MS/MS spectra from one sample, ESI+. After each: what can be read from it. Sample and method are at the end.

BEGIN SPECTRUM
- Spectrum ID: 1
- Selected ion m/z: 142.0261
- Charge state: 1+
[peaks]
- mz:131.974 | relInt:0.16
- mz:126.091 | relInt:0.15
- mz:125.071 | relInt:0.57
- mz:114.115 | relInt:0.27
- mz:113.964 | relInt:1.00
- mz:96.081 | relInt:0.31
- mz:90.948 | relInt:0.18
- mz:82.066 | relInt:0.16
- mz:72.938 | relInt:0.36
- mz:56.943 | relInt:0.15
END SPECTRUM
Not annotated. RT = 19 s

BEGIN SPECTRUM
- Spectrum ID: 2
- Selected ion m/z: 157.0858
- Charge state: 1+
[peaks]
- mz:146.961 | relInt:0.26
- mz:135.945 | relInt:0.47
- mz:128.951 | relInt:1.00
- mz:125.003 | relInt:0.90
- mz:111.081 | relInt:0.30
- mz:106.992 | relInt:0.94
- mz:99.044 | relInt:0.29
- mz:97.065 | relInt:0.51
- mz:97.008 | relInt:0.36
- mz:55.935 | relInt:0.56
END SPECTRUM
Ion formula probably C8H13O3+. Much of the strong signal is not assigned to this ion. RT = 32 s

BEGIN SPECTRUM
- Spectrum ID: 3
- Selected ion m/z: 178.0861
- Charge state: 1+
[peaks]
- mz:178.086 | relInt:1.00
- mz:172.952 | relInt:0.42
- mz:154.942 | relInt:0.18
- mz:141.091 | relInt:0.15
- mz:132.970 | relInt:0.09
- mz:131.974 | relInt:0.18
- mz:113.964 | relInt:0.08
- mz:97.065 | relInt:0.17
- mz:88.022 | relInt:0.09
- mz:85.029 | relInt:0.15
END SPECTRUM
Ion formula probably C10H12NO2+. Another ion of the same compound would help confirm this. RT = 47 s

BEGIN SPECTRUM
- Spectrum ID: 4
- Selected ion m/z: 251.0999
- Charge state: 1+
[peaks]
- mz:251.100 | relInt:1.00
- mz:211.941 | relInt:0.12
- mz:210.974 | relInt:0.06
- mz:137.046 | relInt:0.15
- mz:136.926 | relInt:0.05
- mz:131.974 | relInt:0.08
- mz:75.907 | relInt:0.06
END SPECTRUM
Ion formula C10H16N2NaO4+; adduct and structure open. Another ion of the same compound would help confirm this. RT = 59 s

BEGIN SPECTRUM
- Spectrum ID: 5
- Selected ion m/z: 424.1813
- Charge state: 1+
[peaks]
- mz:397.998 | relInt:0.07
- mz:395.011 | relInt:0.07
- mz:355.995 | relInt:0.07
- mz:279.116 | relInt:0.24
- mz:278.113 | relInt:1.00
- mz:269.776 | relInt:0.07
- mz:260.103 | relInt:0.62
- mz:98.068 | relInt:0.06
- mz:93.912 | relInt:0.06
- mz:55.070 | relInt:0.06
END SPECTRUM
Candidate ion formulas, none certain: C20H31N3O3PS+ (score 0.29, explains 53%). RT = 107 s

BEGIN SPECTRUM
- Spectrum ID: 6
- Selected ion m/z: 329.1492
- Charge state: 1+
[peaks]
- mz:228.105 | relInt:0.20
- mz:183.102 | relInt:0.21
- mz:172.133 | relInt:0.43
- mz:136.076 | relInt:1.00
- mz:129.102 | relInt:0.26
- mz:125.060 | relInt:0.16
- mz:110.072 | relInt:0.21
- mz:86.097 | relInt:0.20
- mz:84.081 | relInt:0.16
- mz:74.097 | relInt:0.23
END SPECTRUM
[M+H]+ of C18H20N2O4; a weak lead is Tyr-Phe, NC(Cc1ccc(O)cc1)C(=O)NC(Cc1ccccc1)C(=O)O or something close to it. RT = 144 s.
Peak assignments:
- 74.097 C4H12N+
- 84.081 C5H10N+
- 86.097 C5H12N+
- 125.060 C7H9O2+
- 129.102 C6H13N2O+
- 136.076 C8H10NO+
- 183.102 C10H15O3+

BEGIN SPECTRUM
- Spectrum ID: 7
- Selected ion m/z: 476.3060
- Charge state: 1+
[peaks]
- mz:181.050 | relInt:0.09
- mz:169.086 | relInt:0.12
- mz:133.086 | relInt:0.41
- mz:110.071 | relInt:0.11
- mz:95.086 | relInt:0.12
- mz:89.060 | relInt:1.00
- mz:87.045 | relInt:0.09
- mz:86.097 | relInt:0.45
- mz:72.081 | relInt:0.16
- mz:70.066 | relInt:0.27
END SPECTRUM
Ion formula probably C20H46NO11+. RT = 156 s.
Peak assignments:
- 87.045 C4H7O2+
- 89.060 C4H9O2+
- 95.086 C7H11+
- 133.086 C6H13O3+
- 169.086 C9H13O3+
- 181.050 C9H9O4+

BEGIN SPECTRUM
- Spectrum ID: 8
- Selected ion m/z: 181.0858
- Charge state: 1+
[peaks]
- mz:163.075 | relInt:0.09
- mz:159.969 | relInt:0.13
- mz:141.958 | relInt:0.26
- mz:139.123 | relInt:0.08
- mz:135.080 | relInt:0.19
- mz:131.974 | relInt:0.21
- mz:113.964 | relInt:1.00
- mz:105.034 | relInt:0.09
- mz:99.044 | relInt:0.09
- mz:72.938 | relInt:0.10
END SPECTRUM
Ion formula probably C10H13O3+. Much of the strong signal is not assigned to this ion. RT = 223 s

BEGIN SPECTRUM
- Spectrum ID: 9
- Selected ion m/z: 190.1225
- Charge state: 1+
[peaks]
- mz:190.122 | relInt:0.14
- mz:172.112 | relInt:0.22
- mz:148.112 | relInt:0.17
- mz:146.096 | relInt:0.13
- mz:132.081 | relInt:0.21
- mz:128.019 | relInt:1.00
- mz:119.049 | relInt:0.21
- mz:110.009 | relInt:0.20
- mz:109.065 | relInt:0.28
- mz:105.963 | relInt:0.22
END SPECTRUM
Likely formula C12H15NO ([M+H]+, ion C12H16NO+). Much of the strong signal is not assigned to this ion. RT = 251 s

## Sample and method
Organism or sample type: Homo sapiens
Acquired on: Q Exactive
Study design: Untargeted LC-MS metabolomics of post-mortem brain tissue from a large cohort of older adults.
Run details: material: brain tissue
Title: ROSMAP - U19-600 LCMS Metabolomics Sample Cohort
Tags: brain
